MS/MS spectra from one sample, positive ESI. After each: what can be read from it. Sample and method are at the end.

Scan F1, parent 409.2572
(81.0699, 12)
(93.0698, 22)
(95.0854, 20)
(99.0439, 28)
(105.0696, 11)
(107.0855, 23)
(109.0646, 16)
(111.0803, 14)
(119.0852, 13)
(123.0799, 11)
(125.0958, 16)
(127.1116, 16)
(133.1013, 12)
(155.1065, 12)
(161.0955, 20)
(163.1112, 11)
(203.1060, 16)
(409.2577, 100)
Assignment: Ion formula C23H37O6+; adduct and structure open. A better scan would help confirm this. Confidence 0.92. Elutes at 5.0 min.
Peaks: 409.2577: precursor; 203.1060: C13H15O2+; 163.1112: C11H15O+; 161.0955: C11H13O+; 155.1065: C9H15O2+; 133.1013: C10H13+; 127.1116: C8H15O+; 125.0958: C8H13O+; 123.0799: C8H11O+; 119.0852: C9H11+; 111.0803: C7H11O+; 109.0646: C7H9O+; 107.0855: C8H11+; 105.0696: C8H9+; 99.0439: C5H7O2+; 95.0854: C7H11+; 93.0698: C7H9+; 81.0699: C6H9+

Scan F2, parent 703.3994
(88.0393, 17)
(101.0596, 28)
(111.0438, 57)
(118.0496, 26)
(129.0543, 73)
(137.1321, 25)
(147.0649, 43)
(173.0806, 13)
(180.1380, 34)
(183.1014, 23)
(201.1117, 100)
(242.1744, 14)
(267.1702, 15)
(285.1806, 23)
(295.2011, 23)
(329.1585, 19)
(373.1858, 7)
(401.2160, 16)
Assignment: Fragments with one fitting formula: 137.1321 C10H17+, 129.0543 C6H9O3+, 118.0496 C4H8NO3+, 111.0438 C6H7O2+, 101.0596 C5H9O2+, 88.0393 C3H6NO2+. Candidate ion formulas, none certain: C34H59N2O13+ 0.36. Elutes at 5.0 min.

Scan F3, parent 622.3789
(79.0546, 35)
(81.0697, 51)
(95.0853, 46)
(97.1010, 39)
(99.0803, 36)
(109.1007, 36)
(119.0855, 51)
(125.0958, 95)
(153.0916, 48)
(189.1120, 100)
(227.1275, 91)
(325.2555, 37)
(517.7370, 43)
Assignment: Ion C30H56NO12+, likely [M+NH4]+ of C30H52O12; structure open. A better scan would help confirm this. Confidence 0.76. Elutes at 4.9 min.
Peaks: 227.1275: C12H19O4+; 189.1120: C9H17O4+; 153.0916: C9H13O2+; 125.0958: C8H13O+; 119.0855: C9H11+; 109.1007: C8H13+; 99.0803: C6H11O+; 97.1010: C7H13+; 95.0853: C7H11+; 81.0697: C6H9+; 79.0546: C6H7+

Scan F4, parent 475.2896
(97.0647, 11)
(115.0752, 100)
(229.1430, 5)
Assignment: Likely CC1OC(OC2CCC(OC3CCC(OC4CCC(O)OC4C)OC3C)OC2C)CCC1O (C24H42O9, [M+H]+). Confidence 0.72. Elutes at 4.9 min.
Peaks: 229.1430: C12H21O4+; 115.0752: C6H11O2+; 97.0647: C6H9O+
Ranked candidates for C24H42O9 [M+H]+: CC1OC(OC2CCC(OC3CCC(OC4CCC(O)OC4C)OC3C)OC2C)CCC1O, p=72%; other, p=28%

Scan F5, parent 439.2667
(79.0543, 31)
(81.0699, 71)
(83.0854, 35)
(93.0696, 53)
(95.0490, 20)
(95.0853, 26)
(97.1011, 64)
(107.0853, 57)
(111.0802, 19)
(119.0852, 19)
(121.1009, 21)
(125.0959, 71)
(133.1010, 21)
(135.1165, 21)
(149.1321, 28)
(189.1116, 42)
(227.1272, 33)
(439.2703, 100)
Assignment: Tentative composition C24H39O7+. Confidence 0.74. Elutes at 4.9 min.
Peaks: 439.2703: precursor; 227.1272: C12H19O4+; 189.1116: C9H17O4+; 149.1321: C11H17+; 135.1165: C10H15+; 133.1010: C10H13+; 125.0959: C8H13O+; 121.1009: C9H13+; 119.0852: C9H11+; 111.0802: C7H11O+; 107.0853: C8H11+; 97.1011: C7H13+; 95.0853: C7H11+; 95.0490: C6H7O+; 93.0696: C7H9+; 83.0854: C6H11+; 81.0699: C6H9+; 79.0543: C6H7+

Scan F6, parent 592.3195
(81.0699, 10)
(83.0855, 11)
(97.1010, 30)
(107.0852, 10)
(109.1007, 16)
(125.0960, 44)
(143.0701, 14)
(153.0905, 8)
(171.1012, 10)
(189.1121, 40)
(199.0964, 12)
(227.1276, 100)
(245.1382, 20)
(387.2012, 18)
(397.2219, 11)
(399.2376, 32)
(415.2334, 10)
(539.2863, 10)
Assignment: Fragments with one fitting formula: 171.1012 C9H15O3+, 143.0701 C7H11O3+, 125.0960 C8H13O+, 109.1007 C8H13+, 107.0852 C8H11+, 97.1010 C7H13+, 83.0855 C6H11+, 81.0699 C6H9+. Elutes at 4.9 min.

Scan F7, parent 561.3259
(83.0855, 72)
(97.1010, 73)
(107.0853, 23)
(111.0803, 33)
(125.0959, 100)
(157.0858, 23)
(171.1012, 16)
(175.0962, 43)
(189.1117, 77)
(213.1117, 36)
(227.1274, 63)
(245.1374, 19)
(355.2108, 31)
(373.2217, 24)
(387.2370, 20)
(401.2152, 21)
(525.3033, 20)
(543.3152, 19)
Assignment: Tentative composition C28H49O11+. Elutes at 4.9 min.
Peaks: 543.3152: C28H47O10+; 525.3033: C28H45O9+; 401.2152: C20H33O8+; 387.2370: C20H35O7+; 373.2217: C19H33O7+; 355.2108: C19H31O6+; 245.1374: C12H21O5+; 227.1274: C12H19O4+; 213.1117: C11H17O4+; 189.1117: C9H17O4+; 175.0962: C8H15O4+; 171.1012: C9H15O3+; 157.0858: C8H13O3+; 125.0959: C8H13O+; 111.0803: C7H11O+; 107.0853: C8H11+; 97.1010: C7H13+; 83.0855: C6H11+

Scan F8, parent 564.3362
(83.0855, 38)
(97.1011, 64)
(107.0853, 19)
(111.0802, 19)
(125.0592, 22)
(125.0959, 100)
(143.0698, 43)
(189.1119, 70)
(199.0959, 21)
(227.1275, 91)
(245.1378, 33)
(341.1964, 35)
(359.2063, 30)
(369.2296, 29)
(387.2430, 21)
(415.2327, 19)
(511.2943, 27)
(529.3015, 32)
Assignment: Tentative composition C27H50NO11+. Elutes at 4.8 min.
Peaks: 529.3015: C27H45O10+; 415.2327: C21H35O8+; 359.2063: C18H31O7+; 341.1964: C18H29O6+; 245.1378: C12H21O5+; 227.1275: C12H19O4+; 199.0959: C10H15O4+; 189.1119: C9H17O4+; 143.0698: C7H11O3+; 125.0959: C8H13O+; 125.0592: C7H9O2+; 111.0802: C7H11O+; 107.0853: C8H11+; 97.1011: C7H13+; 83.0855: C6H11+

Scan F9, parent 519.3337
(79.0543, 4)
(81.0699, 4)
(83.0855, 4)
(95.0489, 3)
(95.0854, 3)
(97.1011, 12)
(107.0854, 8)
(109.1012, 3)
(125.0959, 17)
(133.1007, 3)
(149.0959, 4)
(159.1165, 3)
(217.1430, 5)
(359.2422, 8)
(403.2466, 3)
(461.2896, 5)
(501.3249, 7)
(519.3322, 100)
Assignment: Candidate ion formulas, none certain: C27H51O7S+ 0.58. Top candidate: [M+H]+ of C27H50O7S. If C27H51O7S+: fragments: 501.3249 C27H49O6S+, 359.2422 C19H35O6+, 217.1430 C11H21O4+, 159.1165 C12H15+, 149.0959 C10H13O+, 133.1007 C10H13+, 125.0959 C8H13O+, 109.1012 C8H13+, 107.0854 C8H11+, 97.1011 C7H13+, 95.0854 C7H11+, 95.0489 C6H7O+, 83.0855 C6H11+, 81.0699 C6H9+, 79.0543 C6H7+. Elutes at 4.9 min.

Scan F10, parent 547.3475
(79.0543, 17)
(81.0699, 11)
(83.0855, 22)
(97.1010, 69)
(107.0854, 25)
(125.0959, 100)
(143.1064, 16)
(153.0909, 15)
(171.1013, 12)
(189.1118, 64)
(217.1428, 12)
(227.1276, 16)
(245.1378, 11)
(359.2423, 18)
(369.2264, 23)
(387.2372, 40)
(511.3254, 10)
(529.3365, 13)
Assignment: Ion C28H51O10+, likely [M+H]+ of C28H50O10; structure open. Confidence 0.83. Elutes at 5.0 min.
Peaks: 529.3365: C28H49O9+; 511.3254: C28H47O8+; 387.2372: C20H35O7+; 369.2264: C20H33O6+; 359.2423: C19H35O6+; 245.1378: C12H21O5+; 227.1276: C12H19O4+; 217.1428: C11H21O4+; 189.1118: C9H17O4+; 171.1013: C9H15O3+; 153.0909: C9H13O2+; 143.1064: C8H15O2+; 125.0959: C8H13O+; 107.0854: C8H11+; 97.1010: C7H13+; 83.0855: C6H11+; 81.0699: C6H9+; 79.0543: C6H7+

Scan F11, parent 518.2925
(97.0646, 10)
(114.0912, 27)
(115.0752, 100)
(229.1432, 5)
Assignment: Tentative composition C23H45NNaO10+. Another ion of the same compound would help confirm this. Confidence 0.72. Elutes at 5.0 min.
Peaks: 229.1432: C12H21O4+; 115.0752: C6H11O2+; 114.0912: C6H12NO+; 97.0646: C6H9O+

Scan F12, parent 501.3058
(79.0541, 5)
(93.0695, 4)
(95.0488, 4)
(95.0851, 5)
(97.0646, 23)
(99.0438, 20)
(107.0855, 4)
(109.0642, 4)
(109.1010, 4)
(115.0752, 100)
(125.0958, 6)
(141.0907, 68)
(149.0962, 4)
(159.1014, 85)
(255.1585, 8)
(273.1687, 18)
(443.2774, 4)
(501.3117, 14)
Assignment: Tentative composition C26H45O9+. A better scan would help confirm this. Confidence 0.77. Elutes at 4.9 min.
Peaks: 273.1687: C14H25O5+; 255.1585: C14H23O4+; 159.1014: C8H15O3+; 141.0907: C8H13O2+; 125.0958: C8H13O+; 115.0752: C6H11O2+; 109.1010: C8H13+; 99.0438: C5H7O2+; 97.0646: C6H9O+; 95.0851: C7H11+; 95.0488: C6H7O+; 93.0695: C7H9+; 79.0541: C6H7+

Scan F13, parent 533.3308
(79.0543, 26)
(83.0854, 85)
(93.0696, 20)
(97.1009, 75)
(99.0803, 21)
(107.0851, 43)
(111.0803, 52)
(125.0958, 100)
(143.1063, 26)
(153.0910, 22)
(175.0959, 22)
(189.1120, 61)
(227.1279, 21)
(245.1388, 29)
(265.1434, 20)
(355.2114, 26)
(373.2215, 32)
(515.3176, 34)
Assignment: Tentative composition C27H49O10+. Elutes at 4.8 min.
Peaks: 373.2215: C19H33O7+; 355.2114: C19H31O6+; 265.1434: C15H21O4+; 245.1388: C12H21O5+; 227.1279: C12H19O4+; 189.1120: C9H17O4+; 175.0959: C8H15O4+; 153.0910: C9H13O2+; 143.1063: C8H15O2+; 125.0958: C8H13O+; 111.0803: C7H11O+; 107.0851: C8H11+; 99.0803: C6H11O+; 97.1009: C7H13+; 93.0696: C7H9+; 83.0854: C6H11+; 79.0543: C6H7+

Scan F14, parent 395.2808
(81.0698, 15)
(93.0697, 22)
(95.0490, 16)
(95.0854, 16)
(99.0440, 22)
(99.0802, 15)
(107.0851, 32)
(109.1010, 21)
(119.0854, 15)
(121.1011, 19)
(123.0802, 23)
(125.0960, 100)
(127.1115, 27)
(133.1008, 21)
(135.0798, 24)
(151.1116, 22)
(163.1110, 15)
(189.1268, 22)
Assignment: Ion formula C23H39O5+; adduct and structure open. A better scan would help confirm this. Confidence 0.93. Elutes at 4.9 min.
Peaks: 189.1268: C13H17O+; 163.1110: C11H15O+; 151.1116: C10H15O+; 135.0798: C9H11O+; 133.1008: C10H13+; 127.1115: C8H15O+; 125.0960: C8H13O+; 123.0802: C8H11O+; 121.1011: C9H13+; 119.0854: C9H11+; 109.1010: C8H13+; 107.0851: C8H11+; 99.0802: C6H11O+; 99.0440: C5H7O2+; 95.0854: C7H11+; 95.0490: C6H7O+; 93.0697: C7H9+; 81.0698: C6H9+

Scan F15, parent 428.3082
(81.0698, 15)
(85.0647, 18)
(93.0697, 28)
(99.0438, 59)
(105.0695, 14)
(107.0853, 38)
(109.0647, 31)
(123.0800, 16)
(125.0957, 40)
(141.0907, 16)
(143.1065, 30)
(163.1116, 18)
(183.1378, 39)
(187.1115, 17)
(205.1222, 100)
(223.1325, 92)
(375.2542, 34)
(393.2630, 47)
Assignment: Fragments with one fitting formula: 163.1116 C11H15O+, 143.1065 C8H15O2+, 141.0907 C8H13O2+, 125.0957 C8H13O+, 123.0800 C8H11O+, 109.0647 C7H9O+, 107.0853 C8H11+, 105.0695 C8H9+, 99.0438 C5H7O2+, 93.0697 C7H9+, 85.0647 C5H9O+, 81.0698 C6H9+. Elutes at 4.8 min.

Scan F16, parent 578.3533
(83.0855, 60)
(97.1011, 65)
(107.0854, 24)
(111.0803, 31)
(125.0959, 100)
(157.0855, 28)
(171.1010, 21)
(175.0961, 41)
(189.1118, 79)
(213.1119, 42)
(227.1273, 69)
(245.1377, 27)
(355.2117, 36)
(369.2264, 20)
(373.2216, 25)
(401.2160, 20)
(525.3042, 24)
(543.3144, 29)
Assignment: Tentative composition C28H52NO11+. Elutes at 4.9 min.
Peaks: 543.3144: C28H47O10+; 525.3042: C28H45O9+; 401.2160: C20H33O8+; 373.2216: C19H33O7+; 369.2264: C20H33O6+; 355.2117: C19H31O6+; 245.1377: C12H21O5+; 227.1273: C12H19O4+; 213.1119: C11H17O4+; 189.1118: C9H17O4+; 175.0961: C8H15O4+; 171.1010: C9H15O3+; 157.0855: C8H13O3+; 125.0959: C8H13O+; 111.0803: C7H11O+; 107.0854: C8H11+; 97.1011: C7H13+; 83.0855: C6H11+

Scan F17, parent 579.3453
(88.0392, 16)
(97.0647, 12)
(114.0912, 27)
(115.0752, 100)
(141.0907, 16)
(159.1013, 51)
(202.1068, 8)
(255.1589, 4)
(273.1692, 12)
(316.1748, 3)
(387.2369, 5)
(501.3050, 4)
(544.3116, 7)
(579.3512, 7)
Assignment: Fragments with one fitting formula: 159.1013 C8H15O3+, 141.0907 C8H13O2+, 115.0752 C6H11O2+, 114.0912 C6H12NO+, 97.0647 C6H9O+, 88.0392 C3H6NO2+. Elutes at 5.0 min.

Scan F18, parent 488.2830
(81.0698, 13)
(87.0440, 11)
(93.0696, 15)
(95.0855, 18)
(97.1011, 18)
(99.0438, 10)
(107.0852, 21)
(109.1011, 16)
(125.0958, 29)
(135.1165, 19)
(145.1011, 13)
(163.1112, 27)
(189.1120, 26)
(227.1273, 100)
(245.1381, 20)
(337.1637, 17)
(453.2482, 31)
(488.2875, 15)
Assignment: Fragments with one fitting formula: 145.1011 C11H13+, 135.1165 C10H15+, 125.0958 C8H13O+, 109.1011 C8H13+, 107.0852 C8H11+, 99.0438 C5H7O2+, 97.1011 C7H13+, 95.0855 C7H11+, 93.0696 C7H9+, 87.0440 C4H7O2+, 81.0698 C6H9+. Candidate ion formulas, none certain: C24H42NO9+ 0.13. Elutes at 4.8 min.

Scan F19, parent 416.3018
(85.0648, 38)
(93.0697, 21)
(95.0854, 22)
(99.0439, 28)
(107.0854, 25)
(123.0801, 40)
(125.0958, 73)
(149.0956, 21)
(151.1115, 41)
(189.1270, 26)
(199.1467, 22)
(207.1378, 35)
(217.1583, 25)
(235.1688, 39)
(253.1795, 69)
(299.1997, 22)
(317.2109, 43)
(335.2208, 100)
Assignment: Fragments with one fitting formula: 151.1115 C10H15O+, 125.0958 C8H13O+, 123.0801 C8H11O+, 107.0854 C8H11+, 99.0439 C5H7O2+, 95.0854 C7H11+, 93.0697 C7H9+, 85.0648 C5H9O+. Candidate ion formulas, none certain: C22H42NO6+ 0.25. Elutes at 4.8 min.

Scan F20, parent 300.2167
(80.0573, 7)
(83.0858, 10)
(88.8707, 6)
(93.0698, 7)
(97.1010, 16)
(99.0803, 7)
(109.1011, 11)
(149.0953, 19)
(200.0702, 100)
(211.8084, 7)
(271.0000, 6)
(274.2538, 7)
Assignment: Tentative composition C16H30NO4+. Another ion of the same compound would help confirm this. Elutes at 5.0 min.

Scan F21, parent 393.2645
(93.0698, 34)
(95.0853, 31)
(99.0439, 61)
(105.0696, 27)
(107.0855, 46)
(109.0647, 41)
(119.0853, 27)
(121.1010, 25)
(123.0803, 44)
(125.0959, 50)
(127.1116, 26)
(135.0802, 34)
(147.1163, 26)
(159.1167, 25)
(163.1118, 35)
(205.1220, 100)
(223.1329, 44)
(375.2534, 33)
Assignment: Losses from the precursor: H2O to 375.2534. Candidate ion formulas, none certain: C23H37O5+ 0.78. If C23H37O5+: fragment formulas: 375.2534 C23H35O4+, 223.1329 C13H19O3+, 205.1220 C13H17O2+, 163.1118 C11H15O+, 159.1167 C12H15+, 147.1163 C11H15+, 135.0802 C9H11O+, 127.1116 C8H15O+, 125.0959 C8H13O+, 123.0803 C8H11O+, 121.1010 C9H13+, 119.0853 C9H11+, 109.0647 C7H9O+, 107.0855 C8H11+, 105.0696 C8H9+, 99.0439 C5H7O2+, 95.0853 C7H11+, 93.0698 C7H9+. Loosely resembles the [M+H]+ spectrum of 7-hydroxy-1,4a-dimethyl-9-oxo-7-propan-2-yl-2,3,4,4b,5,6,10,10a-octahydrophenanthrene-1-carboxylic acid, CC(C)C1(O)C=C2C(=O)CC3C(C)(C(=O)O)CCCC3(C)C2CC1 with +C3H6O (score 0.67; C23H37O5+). Elutes at 5.0 min.

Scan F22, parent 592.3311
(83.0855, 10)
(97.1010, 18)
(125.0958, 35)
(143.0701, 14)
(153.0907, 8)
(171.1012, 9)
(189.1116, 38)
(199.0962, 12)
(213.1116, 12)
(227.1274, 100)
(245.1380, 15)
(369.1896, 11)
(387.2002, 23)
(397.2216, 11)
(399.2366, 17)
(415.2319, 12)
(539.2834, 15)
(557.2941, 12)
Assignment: Tentative composition C28H50NO12+. Elutes at 4.9 min.
Peaks: 557.2941: C28H45O11+; 539.2834: C28H43O10+; 415.2319: C21H35O8+; 399.2366: C21H35O7+; 397.2216: C21H33O7+; 387.2002: C19H31O8+; 369.1896: C19H29O7+; 245.1380: C12H21O5+; 227.1274: C12H19O4+; 213.1116: C11H17O4+; 199.0962: C10H15O4+; 189.1116: C9H17O4+; 171.1012: C9H15O3+; 153.0907: C9H13O2+; 143.0701: C7H11O3+; 125.0958: C8H13O+; 97.1010: C7H13+; 83.0855: C6H11+

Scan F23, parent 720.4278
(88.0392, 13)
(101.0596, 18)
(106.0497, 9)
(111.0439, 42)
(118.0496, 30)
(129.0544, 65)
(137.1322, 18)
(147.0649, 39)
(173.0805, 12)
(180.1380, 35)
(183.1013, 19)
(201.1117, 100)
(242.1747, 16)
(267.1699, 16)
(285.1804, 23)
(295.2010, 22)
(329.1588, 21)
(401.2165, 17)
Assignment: Tentative composition C34H62N3O13+. Confidence 0.64. Elutes at 5.0 min.
Peaks: 401.2165: C20H33O8+; 329.1588: C16H25O7+; 295.2010: C16H27N2O3+; 285.1804: C14H25N2O4+; 267.1699: C14H23N2O3+; 242.1747: C13H24NO3+; 201.1117: C10H17O4+; 183.1013: C10H15O3+; 180.1380: C11H18NO+; 173.0805: C8H13O4+; 147.0649: C6H11O4+; 137.1322: C10H17+; 129.0544: C6H9O3+; 118.0496: C4H8NO3+; 111.0439: C6H7O2+; 106.0497: C3H8NO3+; 101.0596: C5H9O2+; 88.0392: C3H6NO2+

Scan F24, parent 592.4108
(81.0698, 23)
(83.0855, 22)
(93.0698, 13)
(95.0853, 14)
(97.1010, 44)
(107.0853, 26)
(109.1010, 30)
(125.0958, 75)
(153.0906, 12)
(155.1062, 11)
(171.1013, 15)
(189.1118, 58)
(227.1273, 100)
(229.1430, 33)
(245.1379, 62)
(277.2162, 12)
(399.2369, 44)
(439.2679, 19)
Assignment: Fragments with one fitting formula: 171.1013 C9H15O3+, 125.0958 C8H13O+, 109.1010 C8H13+, 107.0853 C8H11+, 97.1010 C7H13+, 95.0853 C7H11+, 93.0698 C7H9+, 83.0855 C6H11+, 81.0698 C6H9+. Elutes at 4.8 min.

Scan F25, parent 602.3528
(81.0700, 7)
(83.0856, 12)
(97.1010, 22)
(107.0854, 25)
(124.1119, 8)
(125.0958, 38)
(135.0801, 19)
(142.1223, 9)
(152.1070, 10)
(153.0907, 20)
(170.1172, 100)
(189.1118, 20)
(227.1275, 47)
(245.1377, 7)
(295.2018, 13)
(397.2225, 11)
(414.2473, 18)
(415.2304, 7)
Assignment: Tentative composition C30H52NO11+. Confidence 0.67. Elutes at 4.9 min.
Peaks: 415.2304: C21H35O8+; 414.2473: C21H36NO7+; 397.2225: C21H33O7+; 245.1377: C12H21O5+; 227.1275: C12H19O4+; 189.1118: C9H17O4+; 170.1172: C9H16NO2+; 153.0907: C9H13O2+; 152.1070: C9H14NO+; 142.1223: C8H16NO+; 135.0801: C9H11O+; 125.0958: C8H13O+; 124.1119: C8H14N+; 107.0854: C8H11+; 97.1010: C7H13+; 83.0856: C6H11+; 81.0700: C6H9+

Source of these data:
Species named by the depositors: Homo sapiens
Mass spectrometer: Q Exactive
Extract: ethanol
Setting: house
Material: surface swab
Data set: Homechem LCMS data
